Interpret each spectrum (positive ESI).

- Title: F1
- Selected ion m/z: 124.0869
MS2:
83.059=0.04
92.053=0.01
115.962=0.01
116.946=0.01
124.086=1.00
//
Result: Best ion formula, uncertain: C6H10N3+. A better scan would help confirm this. Elutes at 9.6 min.

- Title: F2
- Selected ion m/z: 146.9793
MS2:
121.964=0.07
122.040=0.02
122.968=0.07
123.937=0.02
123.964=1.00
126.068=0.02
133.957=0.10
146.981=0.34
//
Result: Reads as inorganic or metal-containing ion. (p = 0.80). Elutes at 9.8 min.

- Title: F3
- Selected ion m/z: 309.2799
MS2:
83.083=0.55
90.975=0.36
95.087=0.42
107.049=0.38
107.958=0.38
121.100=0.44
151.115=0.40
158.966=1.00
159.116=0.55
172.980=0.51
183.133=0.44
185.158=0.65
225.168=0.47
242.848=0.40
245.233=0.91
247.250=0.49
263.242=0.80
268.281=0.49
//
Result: Best ion formula, uncertain: C20H37O2+. Elutes at 9.7 min.

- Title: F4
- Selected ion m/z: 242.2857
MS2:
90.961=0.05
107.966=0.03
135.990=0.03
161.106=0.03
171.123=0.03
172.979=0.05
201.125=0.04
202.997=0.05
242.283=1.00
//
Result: Best ion formula, uncertain: C16H36N+. Elutes at 9.9 min.

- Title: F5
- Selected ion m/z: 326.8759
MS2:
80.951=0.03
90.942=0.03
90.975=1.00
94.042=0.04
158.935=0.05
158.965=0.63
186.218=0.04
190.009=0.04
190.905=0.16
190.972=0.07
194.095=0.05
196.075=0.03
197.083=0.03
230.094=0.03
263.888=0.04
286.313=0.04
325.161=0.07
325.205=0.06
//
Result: Reads as inorganic or metal-containing ion. (p = 0.80). Elutes at 10.2 min.

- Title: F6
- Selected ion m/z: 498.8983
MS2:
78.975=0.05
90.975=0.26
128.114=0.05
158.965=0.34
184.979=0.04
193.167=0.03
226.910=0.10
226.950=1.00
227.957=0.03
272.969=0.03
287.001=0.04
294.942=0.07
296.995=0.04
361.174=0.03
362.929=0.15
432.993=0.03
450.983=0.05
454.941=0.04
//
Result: Reads as inorganic or metal-containing ion. (p = 0.80). Elutes at 10.1 min.

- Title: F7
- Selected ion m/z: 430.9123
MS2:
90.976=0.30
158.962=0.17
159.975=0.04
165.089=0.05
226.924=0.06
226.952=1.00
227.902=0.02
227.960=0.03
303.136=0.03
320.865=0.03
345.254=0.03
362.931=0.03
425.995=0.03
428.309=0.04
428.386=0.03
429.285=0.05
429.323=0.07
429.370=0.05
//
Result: Reads as inorganic or metal-containing ion. (p = 0.80). Elutes at 9.6 min.

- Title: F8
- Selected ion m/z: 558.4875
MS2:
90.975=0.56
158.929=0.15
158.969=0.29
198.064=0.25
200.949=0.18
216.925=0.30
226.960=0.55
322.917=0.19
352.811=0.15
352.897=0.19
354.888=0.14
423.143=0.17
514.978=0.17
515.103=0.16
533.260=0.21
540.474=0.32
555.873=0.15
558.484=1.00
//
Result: Best ion formula, uncertain: C36H64NO3+. A better scan would help confirm this. Some main peaks are unassigned, so the spectrum may be mixed. Elutes at 10.2 min.

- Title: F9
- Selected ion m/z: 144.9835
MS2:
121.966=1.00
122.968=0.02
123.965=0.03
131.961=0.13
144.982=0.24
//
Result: Reads as inorganic or metal-containing ion. (p = 0.80). Elutes at 10.2 min.

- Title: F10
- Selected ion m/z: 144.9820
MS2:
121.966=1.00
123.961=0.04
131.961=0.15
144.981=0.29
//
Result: Reads as inorganic or metal-containing ion. (p = 0.80). Elutes at 9.8 min.

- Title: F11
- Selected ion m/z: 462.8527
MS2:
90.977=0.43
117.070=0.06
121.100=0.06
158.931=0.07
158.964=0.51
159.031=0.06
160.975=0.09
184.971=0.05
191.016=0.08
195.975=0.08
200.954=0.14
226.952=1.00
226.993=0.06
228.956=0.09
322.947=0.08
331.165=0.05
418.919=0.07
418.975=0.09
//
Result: Reads as inorganic or metal-containing ion. (p = 0.80). Elutes at 10.2 min.

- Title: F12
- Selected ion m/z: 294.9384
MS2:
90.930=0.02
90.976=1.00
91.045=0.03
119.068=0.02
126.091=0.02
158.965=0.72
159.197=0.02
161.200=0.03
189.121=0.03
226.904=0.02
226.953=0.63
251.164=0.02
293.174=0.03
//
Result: Reads as inorganic or metal-containing ion. (p = 0.80). Elutes at 10.2 min.

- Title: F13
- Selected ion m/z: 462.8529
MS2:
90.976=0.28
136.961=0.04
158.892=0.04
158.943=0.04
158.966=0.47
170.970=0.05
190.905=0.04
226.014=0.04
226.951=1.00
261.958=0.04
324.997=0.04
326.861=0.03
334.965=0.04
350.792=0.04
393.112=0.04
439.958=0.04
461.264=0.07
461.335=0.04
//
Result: Reads as inorganic or metal-containing ion. (p = 0.80). Elutes at 9.6 min.

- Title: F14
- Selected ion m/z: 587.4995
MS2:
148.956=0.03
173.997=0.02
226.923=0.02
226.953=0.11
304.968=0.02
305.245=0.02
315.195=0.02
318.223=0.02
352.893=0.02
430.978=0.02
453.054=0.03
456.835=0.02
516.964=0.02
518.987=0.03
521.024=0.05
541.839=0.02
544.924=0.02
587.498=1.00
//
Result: Best ion formula, uncertain: C36H68NaO4+. This ion alone may not settle the call. Elutes at 10.3 min.

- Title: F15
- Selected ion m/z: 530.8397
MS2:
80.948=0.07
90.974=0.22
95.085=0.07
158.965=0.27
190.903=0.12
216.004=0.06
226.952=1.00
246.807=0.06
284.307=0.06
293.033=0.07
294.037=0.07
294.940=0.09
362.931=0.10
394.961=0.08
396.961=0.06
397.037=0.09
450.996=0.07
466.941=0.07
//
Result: Reads as salt cluster ion (C5H9O12Cl2Na7K+). A better scan would help confirm this. (p = 0.83). Elutes at 9.6 min.

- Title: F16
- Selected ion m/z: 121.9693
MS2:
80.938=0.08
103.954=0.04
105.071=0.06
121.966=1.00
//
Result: Reads as inorganic or metal-containing ion. (p = 0.80). Elutes at 10.0 min.

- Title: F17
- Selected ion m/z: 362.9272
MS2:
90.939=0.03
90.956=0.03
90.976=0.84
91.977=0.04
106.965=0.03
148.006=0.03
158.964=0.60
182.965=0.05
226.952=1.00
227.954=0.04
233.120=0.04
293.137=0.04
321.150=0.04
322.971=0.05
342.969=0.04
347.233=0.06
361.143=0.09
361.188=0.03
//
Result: Reads as inorganic or metal-containing ion. (p = 0.80). Elutes at 10.1 min.

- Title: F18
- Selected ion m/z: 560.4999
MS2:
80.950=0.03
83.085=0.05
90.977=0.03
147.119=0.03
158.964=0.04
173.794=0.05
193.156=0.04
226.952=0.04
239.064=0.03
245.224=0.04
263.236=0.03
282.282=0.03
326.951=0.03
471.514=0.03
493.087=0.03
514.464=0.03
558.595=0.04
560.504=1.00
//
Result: Best ion formula, uncertain: C36H66NO3+. A better scan would help confirm this. Elutes at 9.8 min.

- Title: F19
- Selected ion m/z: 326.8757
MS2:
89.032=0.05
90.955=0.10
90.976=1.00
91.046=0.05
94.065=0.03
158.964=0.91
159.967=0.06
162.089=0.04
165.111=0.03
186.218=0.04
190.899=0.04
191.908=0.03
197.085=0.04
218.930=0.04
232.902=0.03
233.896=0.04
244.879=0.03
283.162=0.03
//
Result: Reads as salt cluster ion (C2H4O4Cl2F3Na3K+). (p = 0.97). Elutes at 9.7 min.

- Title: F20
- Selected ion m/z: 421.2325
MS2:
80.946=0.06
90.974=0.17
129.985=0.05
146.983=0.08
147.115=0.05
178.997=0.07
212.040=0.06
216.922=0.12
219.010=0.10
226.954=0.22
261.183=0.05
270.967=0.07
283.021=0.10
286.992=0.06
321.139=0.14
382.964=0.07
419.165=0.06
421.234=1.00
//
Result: Best ion formula, uncertain: C18H39NaO7P+. Elutes at 10.0 min.

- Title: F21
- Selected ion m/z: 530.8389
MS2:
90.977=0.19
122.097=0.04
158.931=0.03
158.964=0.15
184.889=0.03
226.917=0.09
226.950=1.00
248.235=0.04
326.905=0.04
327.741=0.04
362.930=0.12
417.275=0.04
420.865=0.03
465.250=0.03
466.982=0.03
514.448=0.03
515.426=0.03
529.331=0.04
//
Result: Reads as inorganic or metal-containing ion. (p = 0.80). Elutes at 10.2 min.

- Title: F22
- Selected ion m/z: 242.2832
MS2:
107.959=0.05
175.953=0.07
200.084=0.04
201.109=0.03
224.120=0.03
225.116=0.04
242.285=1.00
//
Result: Best ion formula, uncertain: C16H36N+. A better scan would help confirm this. Elutes at 9.6 min.

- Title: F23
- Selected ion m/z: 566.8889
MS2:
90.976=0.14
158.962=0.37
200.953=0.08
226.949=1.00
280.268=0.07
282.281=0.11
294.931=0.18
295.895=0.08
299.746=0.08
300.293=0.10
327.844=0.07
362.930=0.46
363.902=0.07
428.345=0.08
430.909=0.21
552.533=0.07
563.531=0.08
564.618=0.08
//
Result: Reads as inorganic or metal-containing ion. A better scan would help confirm this. (p = 0.65). Elutes at 10.1 min.

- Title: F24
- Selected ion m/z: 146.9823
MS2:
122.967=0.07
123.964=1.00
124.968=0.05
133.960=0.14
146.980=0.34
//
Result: Reads as inorganic or metal-containing ion. (p = 0.80). Elutes at 10.3 min.

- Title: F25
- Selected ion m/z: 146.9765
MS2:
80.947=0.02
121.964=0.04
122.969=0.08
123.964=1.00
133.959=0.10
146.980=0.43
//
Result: Reads as inorganic or metal-containing ion. (p = 0.80). Elutes at 10.1 min.

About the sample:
Species: Homo sapiens
Instrument: impact
Extract: ethanol-water (9:1)
Method: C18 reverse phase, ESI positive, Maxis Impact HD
Clinical group: healthy
Material: feces
Time: day 24
Data set: Malawi Legume Study
